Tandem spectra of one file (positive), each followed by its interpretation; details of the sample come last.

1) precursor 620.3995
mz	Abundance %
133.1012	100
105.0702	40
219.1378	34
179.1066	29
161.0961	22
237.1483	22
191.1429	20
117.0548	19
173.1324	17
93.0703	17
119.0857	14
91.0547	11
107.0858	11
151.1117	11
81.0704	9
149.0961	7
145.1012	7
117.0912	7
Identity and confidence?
Formula candidates: C31H58NO11+ 0.53. Top candidate: [M+NH4]+ of C31H54O11. Assuming C31H58NO11+: assigned ions: 237.1483 C14H21O3+, 219.1378 C14H19O2+, 191.1429 C13H19O+, 179.1066 C11H15O2+, 173.1324 C13H17+, 161.0961 C11H13O+, 151.1117 C10H15O+, 149.0961 C10H13O+, 145.1012 C11H13+, 133.1012 C10H13+, 119.0857 C9H11+, 117.0912 C6H13O2+, 117.0548 C5H9O3+, 107.0858 C8H11+, 105.0702 C8H9+, 93.0703 C7H9+, 91.0547 C7H7+, 81.0704 C6H9+. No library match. Retention time: 587 s.

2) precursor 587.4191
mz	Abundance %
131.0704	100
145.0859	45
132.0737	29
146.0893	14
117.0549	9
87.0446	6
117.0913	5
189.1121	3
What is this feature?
Best ion formula, uncertain: C28H60NO11+. What was isolated is the M+1 isotope of that ion. Retention time: 582 s.

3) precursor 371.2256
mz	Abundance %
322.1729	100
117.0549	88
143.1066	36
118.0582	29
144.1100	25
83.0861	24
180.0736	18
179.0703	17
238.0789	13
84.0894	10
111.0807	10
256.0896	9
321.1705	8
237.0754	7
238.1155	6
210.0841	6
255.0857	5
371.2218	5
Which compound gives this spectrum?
Fragments with one fitting formula: 143.1066 C8H15O2+, 117.0549 C5H9O3+, 111.0807 C7H11O+, 83.0861 C6H11+. Formula: undetermined. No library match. Retention time: 608 s.

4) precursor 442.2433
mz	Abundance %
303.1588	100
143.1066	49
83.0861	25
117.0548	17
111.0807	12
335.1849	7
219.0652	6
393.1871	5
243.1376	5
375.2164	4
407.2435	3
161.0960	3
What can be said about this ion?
Best ion formula, uncertain: C22H36NO8+. This spectrum alone may not be enough to confirm it. Retention time: 596 s.
Peaks:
83.0861 C6H11+
111.0807 C7H11O+
117.0548 C5H9O3+
143.1066 C8H15O2+
219.0652 C12H11O4+
243.1376 C16H19O2+ (loss of C6H17NO6)
335.1849 C19H27O5+ (loss of C3H9NO3)

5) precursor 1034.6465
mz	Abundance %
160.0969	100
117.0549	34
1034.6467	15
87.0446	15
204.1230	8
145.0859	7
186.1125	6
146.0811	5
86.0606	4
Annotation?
Fragments with one fitting formula: 160.0969 C7H14NO3+, 146.0811 C6H12NO3+, 145.0859 C7H13O3+, 117.0549 C5H9O3+, 87.0446 C4H7O2+. Formula: undetermined. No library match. Retention time: 581 s.

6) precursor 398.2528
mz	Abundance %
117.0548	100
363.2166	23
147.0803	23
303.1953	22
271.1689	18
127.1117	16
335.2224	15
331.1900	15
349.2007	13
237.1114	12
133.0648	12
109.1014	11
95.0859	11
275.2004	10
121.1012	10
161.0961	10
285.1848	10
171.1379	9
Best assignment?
Ion C21H36NO6+, likely [M+NH4]+ of C21H32O6; structure open. Retention time: 602 s.
Peaks:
95.0859 C7H11+
109.1014 C8H13+
117.0548 C5H9O3+
121.1012 C9H13+
127.1117 C8H15O+
133.0648 C9H9O+
147.0803 C10H11O+
161.0961 C11H13O+
171.1379 C10H19O2+
271.1689 C18H23O2+ (loss of C3H13NO4)
275.2004 C18H27O2+ (loss of C3H9NO4)
285.1848 C19H25O2+ (loss of C2H11NO4)
303.1953 C19H27O3+ (loss of C2H9NO3)
331.1900 C20H27O4+ (loss of CH9NO2)
335.2224 C20H31O4+ (loss of CH5NO2)
349.2007 C20H29O5+ (loss of CH7NO)
363.2166 C21H31O5+ (loss of H2O + NH3)

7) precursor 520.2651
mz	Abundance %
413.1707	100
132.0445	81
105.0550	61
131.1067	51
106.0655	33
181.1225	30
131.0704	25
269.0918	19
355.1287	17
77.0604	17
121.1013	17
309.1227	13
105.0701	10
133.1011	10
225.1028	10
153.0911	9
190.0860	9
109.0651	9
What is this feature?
Fragments with one fitting formula: 133.1011 C10H13+, 131.1067 C7H15O2+, 131.0704 C6H11O3+, 121.1013 C9H13+, 109.0651 C7H9O+, 106.0655 C7H8N+, 105.0701 C8H9+, 105.0550 C4H9O3+. Formula candidates: C26H38N3O8+ 0.11. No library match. Retention time: 579 s.

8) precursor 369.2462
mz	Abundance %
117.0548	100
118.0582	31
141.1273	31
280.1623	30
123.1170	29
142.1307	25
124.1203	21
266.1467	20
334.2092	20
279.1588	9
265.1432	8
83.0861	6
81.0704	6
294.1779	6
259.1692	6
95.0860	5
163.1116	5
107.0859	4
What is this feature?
Ion C20H34NO5+, likely [M+NH4]+ of C20H30O5; structure open. What was isolated is the M+1 isotope of that ion. Retention time: 599 s.

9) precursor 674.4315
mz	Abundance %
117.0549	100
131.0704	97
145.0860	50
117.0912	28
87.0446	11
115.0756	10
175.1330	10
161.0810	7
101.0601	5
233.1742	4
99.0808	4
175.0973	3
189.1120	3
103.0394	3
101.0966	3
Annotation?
Formula candidates: C31H64NO14+ 0.58. Top candidate: [M+NH4]+ of C31H60O14. Assuming C31H64NO14+: fragments: 175.1330 C9H19O3+, 161.0810 C7H13O4+, 145.0860 C7H13O3+, 131.0704 C6H11O3+, 117.0912 C6H13O2+, 117.0549 C5H9O3+, 115.0756 C6H11O2+, 101.0601 C5H9O2+, 87.0446 C4H7O2+. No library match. Retention time: 578 s.

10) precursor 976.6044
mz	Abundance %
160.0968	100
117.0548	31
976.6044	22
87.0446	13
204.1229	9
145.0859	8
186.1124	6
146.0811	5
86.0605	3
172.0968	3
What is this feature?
Fragments with one fitting formula: 160.0968 C7H14NO3+, 146.0811 C6H12NO3+, 145.0859 C7H13O3+, 117.0548 C5H9O3+, 87.0446 C4H7O2+. Formula: undetermined. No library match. Retention time: 571 s.

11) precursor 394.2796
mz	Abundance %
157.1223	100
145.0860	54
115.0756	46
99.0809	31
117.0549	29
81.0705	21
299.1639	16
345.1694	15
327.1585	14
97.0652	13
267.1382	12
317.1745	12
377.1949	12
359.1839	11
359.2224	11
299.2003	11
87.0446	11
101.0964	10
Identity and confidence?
Best ion formula, uncertain: C19H40NO7+. Retention time: 584 s.
Peaks:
81.0705 C6H9+
87.0446 C4H7O2+
97.0652 C6H9O+
99.0809 C6H11O+
101.0964 C6H13O+
115.0756 C6H11O2+
117.0549 C5H9O3+
145.0860 C7H13O3+
157.1223 C9H17O2+

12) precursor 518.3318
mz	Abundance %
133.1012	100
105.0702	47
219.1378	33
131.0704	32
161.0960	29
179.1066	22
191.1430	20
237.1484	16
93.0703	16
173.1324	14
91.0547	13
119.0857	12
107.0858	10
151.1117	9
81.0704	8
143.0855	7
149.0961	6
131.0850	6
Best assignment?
Ion C26H48NO9+, likely [M+NH4]+ of C26H44O9; structure open. Retention time: 588 s.
Peaks:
81.0704 C6H9+
91.0547 C7H7+
93.0703 C7H9+
105.0702 C8H9+
107.0858 C8H11+
119.0857 C9H11+
131.0704 C6H11O3+
131.0850 C10H11+
133.1012 C10H13+
143.0855 C11H11+
149.0961 C10H13O+
151.1117 C10H15O+
161.0960 C11H13O+
173.1324 C13H17+
179.1066 C11H15O2+
191.1430 C13H19O+
219.1378 C14H19O2+
237.1484 C14H21O3+

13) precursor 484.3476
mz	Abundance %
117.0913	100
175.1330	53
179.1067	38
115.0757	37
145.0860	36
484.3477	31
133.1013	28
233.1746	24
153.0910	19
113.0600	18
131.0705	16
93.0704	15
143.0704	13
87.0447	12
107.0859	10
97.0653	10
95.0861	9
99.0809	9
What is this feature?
Formula candidates: C23H50NO9+ 0.73. Assuming C23H50NO9+: fragments: 233.1746 C12H25O4+, 179.1067 C11H15O2+, 175.1330 C9H19O3+, 153.0910 C9H13O2+, 145.0860 C7H13O3+, 143.0704 C7H11O3+, 133.1013 C10H13+, 131.0705 C6H11O3+, 117.0913 C6H13O2+, 115.0757 C6H11O2+, 113.0600 C6H9O2+, 107.0859 C8H11+, 99.0809 C6H11O+, 97.0653 C6H9O+, 95.0861 C7H11+, 93.0704 C7H9+, 87.0447 C4H7O2+. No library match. Retention time: 588 s.

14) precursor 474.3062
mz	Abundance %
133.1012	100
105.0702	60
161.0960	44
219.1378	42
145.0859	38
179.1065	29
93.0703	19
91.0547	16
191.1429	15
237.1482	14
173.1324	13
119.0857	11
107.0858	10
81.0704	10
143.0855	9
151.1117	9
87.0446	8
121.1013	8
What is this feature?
Best ion formula, uncertain: C24H44NO8+. Retention time: 585 s.
Peaks:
81.0704 C6H9+
87.0446 C4H7O2+
91.0547 C7H7+
93.0703 C7H9+
105.0702 C8H9+
107.0858 C8H11+
119.0857 C9H11+
121.1013 C9H13+
133.1012 C10H13+
143.0855 C11H11+
145.0859 C7H13O3+
151.1117 C10H15O+
161.0960 C11H13O+
173.1324 C13H17+
179.1065 C11H15O2+
191.1429 C13H19O+
219.1378 C14H19O2+
237.1482 C14H21O3+

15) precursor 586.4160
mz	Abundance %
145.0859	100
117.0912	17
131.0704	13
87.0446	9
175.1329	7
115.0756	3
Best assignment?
Ion C28H60NO11+, likely [M+NH4]+ of C28H56O11; structure open. Retention time: 575 s.
Peaks:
87.0446 C4H7O2+
117.0912 C6H13O2+
131.0704 C6H11O3+
145.0859 C7H13O3+
175.1329 C9H19O3+

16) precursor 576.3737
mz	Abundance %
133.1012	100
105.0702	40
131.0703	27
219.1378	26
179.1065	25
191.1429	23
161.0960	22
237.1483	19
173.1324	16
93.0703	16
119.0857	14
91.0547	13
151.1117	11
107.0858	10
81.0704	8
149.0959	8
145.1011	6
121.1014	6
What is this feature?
Best ion formula, uncertain: C29H54NO10+. This spectrum alone may not be enough to confirm it. Retention time: 604 s.
Peaks:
81.0704 C6H9+
91.0547 C7H7+
93.0703 C7H9+
105.0702 C8H9+
107.0858 C8H11+
119.0857 C9H11+
121.1014 C9H13+
131.0703 C6H11O3+
133.1012 C10H13+
145.1011 C11H13+
149.0959 C10H13O+
151.1117 C10H15O+
161.0960 C11H13O+
173.1324 C13H17+
179.1065 C11H15O2+
191.1429 C13H19O+
219.1378 C14H19O2+
237.1483 C14H21O3+

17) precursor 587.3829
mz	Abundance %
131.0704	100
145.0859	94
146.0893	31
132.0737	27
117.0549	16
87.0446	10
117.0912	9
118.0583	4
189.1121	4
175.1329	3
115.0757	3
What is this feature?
Ion C27H56NO12+, likely [M+NH4]+ of C27H52O12; structure open. What was isolated is the M+1 isotope of that ion. Retention time: 581 s.

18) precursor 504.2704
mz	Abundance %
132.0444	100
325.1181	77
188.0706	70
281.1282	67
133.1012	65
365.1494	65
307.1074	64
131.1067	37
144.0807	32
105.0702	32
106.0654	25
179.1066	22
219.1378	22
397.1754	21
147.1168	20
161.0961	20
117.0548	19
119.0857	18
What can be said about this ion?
Fragments with one fitting formula: 161.0961 C11H13O+, 147.1168 C11H15+, 144.0807 C10H10N+, 133.1012 C10H13+, 131.1067 C7H15O2+, 119.0857 C9H11+, 117.0548 C5H9O3+, 106.0654 C7H8N+, 105.0702 C8H9+. Formula: undetermined. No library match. Retention time: 573 s.

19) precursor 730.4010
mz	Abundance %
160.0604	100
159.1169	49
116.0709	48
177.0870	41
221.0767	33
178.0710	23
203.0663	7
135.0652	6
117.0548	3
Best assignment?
Fragments with one fitting formula: 160.0604 C6H10NO4+, 159.1169 C12H15+, 135.0652 C5H11O4+, 116.0709 C5H10NO2+. Formula: undetermined. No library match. Retention time: 585 s.

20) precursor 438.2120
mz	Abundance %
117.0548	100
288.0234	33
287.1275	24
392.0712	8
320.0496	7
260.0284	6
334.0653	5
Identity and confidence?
Best ion formula, uncertain: C22H32NO8+. This ion alone may not settle the call. Retention time: 573 s.
Peaks:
117.0548 C5H9O3+
287.1275 C17H19O4+ (loss of C5H13NO4)

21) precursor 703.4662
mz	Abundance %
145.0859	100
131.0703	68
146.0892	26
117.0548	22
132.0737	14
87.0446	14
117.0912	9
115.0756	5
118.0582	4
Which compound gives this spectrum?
Ion C33H68NO14+, likely [M+NH4]+ of C33H64O14; structure open. What was isolated is the M+1 isotope of that ion. Retention time: 609 s.

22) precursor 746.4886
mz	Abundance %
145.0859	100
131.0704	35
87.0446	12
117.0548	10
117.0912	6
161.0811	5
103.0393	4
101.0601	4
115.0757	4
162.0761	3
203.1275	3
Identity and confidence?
Formula candidates: C35H72NO15+ 0.60. Top candidate: [M+NH4]+ of C35H68O15. Assuming C35H72NO15+: peaks explained: 161.0811 C7H13O4+, 145.0859 C7H13O3+, 131.0704 C6H11O3+, 117.0912 C6H13O2+, 117.0548 C5H9O3+, 115.0757 C6H11O2+, 103.0393 C4H7O3+, 101.0601 C5H9O2+, 87.0446 C4H7O2+. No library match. Retention time: 602 s.

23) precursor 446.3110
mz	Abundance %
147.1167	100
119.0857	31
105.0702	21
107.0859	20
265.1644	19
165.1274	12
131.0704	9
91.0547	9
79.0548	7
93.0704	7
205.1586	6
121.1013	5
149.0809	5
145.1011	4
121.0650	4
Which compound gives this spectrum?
Ion C23H44NO7+, likely [M+NH4]+ of C23H40O7; structure open. Retention time: 593 s.
Peaks:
79.0548 C6H7+
91.0547 C7H7+
93.0704 C7H9+
105.0702 C8H9+
107.0859 C8H11+
119.0857 C9H11+
121.1013 C9H13+
131.0704 C6H11O3+
145.1011 C11H13+
147.1167 C11H15+
149.0809 C6H13O4+
165.1274 C11H17O+
205.1586 C14H21O+
265.1644 C12H25O6+ (loss of C11H19NO)

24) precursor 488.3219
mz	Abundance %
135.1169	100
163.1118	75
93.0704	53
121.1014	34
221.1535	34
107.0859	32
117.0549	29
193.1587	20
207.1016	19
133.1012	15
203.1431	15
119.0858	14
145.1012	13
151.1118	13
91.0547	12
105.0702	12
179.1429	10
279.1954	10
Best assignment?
Ion C25H46NO8+, likely [M+NH4]+ of C25H42O8; structure open. Retention time: 577 s.
Peaks:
91.0547 C7H7+
93.0704 C7H9+
105.0702 C8H9+
107.0859 C8H11+
117.0549 C5H9O3+
119.0858 C9H11+
121.1014 C9H13+
133.1012 C10H13+
135.1169 C10H15+
145.1012 C11H13+
151.1118 C10H15O+
163.1118 C11H15O+
179.1429 C12H19O+
193.1587 C13H21O+
203.1431 C14H19O+
207.1016 C12H15O3+
221.1535 C14H21O2+
279.1954 C17H27O3+

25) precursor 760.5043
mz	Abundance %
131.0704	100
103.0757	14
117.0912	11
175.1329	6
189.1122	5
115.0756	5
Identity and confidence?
Ion C36H74NO15+, likely [M+NH4]+ of C36H70O15; structure open. Retention time: 586 s.
Peaks:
103.0757 C5H11O2+
115.0756 C6H11O2+
117.0912 C6H13O2+
131.0704 C6H11O3+
175.1329 C9H19O3+
189.1122 C9H17O4+

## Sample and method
Source given for the study: environmental samples
MS platform: Q Exactive
Preparation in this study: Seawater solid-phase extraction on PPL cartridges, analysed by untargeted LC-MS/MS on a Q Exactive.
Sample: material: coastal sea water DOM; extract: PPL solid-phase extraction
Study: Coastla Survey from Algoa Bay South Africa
